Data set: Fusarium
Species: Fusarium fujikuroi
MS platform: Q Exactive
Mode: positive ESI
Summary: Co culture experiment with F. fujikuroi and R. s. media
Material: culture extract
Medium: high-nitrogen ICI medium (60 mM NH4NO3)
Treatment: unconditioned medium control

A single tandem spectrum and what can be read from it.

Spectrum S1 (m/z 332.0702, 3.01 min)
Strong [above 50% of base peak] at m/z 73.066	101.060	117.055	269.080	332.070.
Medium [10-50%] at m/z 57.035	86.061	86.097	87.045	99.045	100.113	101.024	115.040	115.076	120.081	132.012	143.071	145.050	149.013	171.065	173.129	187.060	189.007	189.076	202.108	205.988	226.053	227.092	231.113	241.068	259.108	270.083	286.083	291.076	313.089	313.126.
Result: Tentative formulas, best first: C15H14N3O4S+, score 0.51. The first would be C15H13N3O4S as [M+H]+. Under C15H14N3O4S+: main product ions: 286.083 C14H12N3O4+, 145.050 C6H9O4+, 132.012 C4H6NO2S+, 120.081 C8H10N+, 117.055 C5H9O3+, 115.040 C5H7O3+, 101.060 C5H9O2+, 101.024 C4H5O3+, 99.045 C5H7O2+, 87.045 C4H7O2+, 86.061 C4H8NO+, 57.035 C3H5O+. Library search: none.
